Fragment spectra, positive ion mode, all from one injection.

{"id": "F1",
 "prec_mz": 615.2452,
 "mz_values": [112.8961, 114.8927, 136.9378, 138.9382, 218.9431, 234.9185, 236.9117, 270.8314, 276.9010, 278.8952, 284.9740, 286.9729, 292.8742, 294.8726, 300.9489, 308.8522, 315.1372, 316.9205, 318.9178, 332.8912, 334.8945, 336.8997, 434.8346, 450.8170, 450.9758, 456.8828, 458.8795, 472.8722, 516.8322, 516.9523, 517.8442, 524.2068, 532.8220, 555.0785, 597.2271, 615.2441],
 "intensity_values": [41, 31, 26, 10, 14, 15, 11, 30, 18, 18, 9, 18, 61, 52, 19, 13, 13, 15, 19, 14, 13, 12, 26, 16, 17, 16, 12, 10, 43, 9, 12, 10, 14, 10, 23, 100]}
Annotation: Tentative composition C33H35N4O8+. A better scan would help confirm this. Some main peaks are unassigned, so the spectrum may be mixed. Observed at 0.4 min.

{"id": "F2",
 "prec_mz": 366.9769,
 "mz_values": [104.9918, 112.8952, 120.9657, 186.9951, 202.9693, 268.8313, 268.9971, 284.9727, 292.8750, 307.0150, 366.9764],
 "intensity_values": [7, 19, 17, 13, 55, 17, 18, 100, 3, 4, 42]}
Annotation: Reads as inorganic or metal-containing ion. Observed at 0.4 min.

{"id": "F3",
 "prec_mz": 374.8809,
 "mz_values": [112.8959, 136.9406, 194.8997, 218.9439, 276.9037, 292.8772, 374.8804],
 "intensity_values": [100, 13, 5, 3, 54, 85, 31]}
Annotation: Reads as inorganic or metal-containing ion. Observed at 0.4 min.

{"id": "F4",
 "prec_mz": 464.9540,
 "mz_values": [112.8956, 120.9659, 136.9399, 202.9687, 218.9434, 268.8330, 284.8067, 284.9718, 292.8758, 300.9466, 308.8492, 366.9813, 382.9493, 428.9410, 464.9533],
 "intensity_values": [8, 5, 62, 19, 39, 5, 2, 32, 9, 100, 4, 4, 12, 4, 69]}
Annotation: Reads as inorganic or metal-containing ion. Observed at 0.4 min.

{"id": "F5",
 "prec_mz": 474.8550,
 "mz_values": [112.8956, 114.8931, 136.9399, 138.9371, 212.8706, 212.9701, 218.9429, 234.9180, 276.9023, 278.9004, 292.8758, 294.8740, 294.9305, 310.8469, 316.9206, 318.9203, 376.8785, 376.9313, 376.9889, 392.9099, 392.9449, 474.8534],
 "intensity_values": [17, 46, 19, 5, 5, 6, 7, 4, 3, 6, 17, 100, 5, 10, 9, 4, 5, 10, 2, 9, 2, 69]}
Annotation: Reads as inorganic or metal-containing ion. Observed at 0.4 min.

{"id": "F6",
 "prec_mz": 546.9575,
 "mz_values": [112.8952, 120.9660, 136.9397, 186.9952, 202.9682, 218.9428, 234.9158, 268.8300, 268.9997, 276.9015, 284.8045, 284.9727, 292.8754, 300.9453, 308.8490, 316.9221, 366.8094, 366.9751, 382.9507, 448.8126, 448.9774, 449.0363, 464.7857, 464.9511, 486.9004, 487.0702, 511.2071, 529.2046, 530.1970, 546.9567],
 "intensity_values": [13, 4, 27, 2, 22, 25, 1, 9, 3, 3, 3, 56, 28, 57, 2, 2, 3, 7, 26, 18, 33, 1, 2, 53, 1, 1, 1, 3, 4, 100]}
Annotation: Reads as inorganic or metal-containing ion. Observed at 0.4 min.

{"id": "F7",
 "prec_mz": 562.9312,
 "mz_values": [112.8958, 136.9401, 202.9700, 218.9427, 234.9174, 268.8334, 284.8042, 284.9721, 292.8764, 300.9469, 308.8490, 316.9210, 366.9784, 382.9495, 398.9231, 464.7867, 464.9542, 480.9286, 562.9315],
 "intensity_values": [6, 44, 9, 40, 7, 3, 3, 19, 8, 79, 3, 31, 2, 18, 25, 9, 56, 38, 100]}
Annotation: Reads as inorganic or metal-containing ion. Observed at 0.4 min.

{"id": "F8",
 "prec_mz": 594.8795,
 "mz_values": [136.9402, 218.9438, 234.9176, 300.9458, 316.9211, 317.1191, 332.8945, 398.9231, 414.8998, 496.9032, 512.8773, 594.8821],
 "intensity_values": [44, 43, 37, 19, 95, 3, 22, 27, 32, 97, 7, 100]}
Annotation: Reads as inorganic or metal-containing ion. Observed at 0.4 min.

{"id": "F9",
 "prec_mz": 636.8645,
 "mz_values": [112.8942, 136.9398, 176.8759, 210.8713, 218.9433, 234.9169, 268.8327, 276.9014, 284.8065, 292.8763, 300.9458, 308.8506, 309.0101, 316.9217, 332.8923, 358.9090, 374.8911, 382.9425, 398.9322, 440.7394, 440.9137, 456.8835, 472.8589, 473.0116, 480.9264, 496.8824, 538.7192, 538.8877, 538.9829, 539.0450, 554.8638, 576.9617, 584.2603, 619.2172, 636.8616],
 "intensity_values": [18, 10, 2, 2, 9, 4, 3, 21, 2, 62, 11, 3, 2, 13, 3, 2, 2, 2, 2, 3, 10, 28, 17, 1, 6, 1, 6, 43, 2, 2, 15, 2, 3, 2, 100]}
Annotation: Reads as inorganic or metal-containing ion. Observed at 0.4 min.

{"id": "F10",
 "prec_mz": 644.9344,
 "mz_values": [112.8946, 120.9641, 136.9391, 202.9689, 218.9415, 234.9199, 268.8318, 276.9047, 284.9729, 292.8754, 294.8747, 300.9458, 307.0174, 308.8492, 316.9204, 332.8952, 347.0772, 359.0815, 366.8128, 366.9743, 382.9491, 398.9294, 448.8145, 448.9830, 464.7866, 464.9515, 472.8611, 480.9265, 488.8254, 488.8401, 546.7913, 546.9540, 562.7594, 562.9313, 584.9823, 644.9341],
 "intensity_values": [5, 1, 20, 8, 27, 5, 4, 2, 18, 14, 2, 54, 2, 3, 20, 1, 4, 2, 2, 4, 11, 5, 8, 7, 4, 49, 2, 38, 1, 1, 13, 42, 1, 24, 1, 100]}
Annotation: Reads as inorganic or metal-containing ion. Observed at 0.4 min.

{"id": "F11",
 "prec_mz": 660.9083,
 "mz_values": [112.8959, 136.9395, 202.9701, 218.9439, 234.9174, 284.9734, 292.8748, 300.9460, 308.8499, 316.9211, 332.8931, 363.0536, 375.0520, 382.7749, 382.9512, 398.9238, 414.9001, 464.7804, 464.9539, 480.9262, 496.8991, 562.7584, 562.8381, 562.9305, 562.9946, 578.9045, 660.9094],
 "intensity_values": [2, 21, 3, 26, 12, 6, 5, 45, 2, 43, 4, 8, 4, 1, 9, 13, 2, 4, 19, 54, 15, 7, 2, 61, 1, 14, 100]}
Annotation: Reads as inorganic or metal-containing ion. Observed at 0.4 min.

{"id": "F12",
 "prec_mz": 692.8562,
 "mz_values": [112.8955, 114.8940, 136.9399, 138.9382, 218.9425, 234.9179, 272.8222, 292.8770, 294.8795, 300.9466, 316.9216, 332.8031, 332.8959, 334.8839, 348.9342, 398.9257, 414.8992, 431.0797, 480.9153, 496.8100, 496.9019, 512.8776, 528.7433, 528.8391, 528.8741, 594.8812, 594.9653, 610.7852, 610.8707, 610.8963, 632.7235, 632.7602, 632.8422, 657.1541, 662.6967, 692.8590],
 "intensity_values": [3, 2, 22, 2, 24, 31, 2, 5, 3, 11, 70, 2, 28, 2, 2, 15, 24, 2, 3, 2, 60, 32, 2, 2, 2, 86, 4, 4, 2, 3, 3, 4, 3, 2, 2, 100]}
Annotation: Reads as inorganic or metal-containing ion. Observed at 0.4 min.

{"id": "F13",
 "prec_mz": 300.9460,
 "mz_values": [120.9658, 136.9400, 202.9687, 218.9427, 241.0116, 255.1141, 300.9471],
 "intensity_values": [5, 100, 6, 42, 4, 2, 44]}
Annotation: Reads as inorganic or metal-containing ion. Observed at 0.5 min.

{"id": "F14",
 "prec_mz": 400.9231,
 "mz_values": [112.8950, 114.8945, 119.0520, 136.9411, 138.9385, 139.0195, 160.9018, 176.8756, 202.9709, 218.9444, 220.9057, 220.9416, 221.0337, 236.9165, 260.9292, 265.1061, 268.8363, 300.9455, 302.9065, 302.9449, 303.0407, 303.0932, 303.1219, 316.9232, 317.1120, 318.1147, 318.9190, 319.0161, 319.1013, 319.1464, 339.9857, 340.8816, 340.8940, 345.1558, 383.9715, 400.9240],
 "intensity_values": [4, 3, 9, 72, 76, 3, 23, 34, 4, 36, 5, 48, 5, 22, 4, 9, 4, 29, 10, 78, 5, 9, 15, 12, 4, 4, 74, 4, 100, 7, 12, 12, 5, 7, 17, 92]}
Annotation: Reads as inorganic or metal-containing ion. Observed at 0.5 min.

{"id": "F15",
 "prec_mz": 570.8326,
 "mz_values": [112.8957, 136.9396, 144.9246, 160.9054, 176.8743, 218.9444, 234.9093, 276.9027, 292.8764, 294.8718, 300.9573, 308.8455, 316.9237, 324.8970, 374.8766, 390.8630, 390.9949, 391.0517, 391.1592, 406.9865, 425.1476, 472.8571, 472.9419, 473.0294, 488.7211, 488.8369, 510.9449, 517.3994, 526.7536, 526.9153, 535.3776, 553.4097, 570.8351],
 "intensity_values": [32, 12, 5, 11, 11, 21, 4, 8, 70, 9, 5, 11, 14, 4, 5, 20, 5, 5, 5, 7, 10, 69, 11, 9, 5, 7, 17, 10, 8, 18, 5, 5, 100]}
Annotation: Reads as inorganic or metal-containing ion. Observed at 0.5 min.

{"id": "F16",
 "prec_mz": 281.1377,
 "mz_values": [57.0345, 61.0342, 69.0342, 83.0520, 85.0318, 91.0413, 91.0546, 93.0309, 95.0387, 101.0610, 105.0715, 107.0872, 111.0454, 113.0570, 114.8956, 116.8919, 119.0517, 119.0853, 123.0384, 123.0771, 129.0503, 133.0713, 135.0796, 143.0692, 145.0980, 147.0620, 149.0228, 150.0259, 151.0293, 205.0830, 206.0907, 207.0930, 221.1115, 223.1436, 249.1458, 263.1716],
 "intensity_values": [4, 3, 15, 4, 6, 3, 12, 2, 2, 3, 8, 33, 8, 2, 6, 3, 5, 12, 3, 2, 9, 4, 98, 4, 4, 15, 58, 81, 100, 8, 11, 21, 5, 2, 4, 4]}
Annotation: Neutral losses: C6H10O4 to 135.0796, C6H10O5 to 119.0853. Fragments with one fitting formula: 119.0853 C9H11+, 91.0546 C7H7+, 69.0342 C4H5O+. Formula: undetermined. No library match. Observed at 0.5 min.

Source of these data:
This injection: method: reversed-phase LC-MS QTOF positive mode; run type: pooled QC
Project: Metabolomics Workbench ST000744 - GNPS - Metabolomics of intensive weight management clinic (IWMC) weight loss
